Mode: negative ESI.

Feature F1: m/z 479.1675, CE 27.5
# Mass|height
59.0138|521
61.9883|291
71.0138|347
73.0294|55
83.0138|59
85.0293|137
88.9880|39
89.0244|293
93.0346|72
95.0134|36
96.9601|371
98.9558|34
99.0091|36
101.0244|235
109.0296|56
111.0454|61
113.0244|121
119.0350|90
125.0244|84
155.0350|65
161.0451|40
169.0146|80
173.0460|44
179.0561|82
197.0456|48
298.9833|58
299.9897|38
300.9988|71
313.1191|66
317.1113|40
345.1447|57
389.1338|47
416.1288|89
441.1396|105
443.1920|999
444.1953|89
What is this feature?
Mass differences fit HCl to 443.1920. By mass alone: 89.0244 C3H5O3-, 71.0138 C3H3O2-, 59.0138 C2H3O2-. Possible markers: 89.0244 (lactate). No formula scored well. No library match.

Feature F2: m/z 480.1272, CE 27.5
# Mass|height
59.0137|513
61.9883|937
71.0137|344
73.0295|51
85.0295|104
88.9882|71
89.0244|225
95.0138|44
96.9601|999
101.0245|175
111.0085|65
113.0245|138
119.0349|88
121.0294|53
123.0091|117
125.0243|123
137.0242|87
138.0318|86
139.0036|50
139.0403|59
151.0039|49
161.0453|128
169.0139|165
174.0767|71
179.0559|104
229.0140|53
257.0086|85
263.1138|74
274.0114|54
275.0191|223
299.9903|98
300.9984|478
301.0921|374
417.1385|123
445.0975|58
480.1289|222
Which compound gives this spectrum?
By mass alone: 89.0244 C3H5O3-, 71.0137 C3H3O2-, 59.0137 C2H3O2-. Possible markers: 89.0244 (lactate). Ranked ion formulas (unconfirmed): C21H26N3O6S2- 0.35. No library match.

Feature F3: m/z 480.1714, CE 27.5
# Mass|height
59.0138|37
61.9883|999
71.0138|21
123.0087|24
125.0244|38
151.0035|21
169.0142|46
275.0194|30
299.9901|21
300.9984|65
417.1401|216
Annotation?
Ranked ion formulas (unconfirmed): C19H30NO13- 0.65. Under C19H30NO13-: fragments: 417.1401 C18H25O11-, 169.0142 C7H5O5-. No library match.

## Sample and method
Species named by the depositors: Camellia sinensis
MS platform: Q Exactive
Data set: Reference metabolome of Camellia sinensis, several tissues, redundant spectra removed
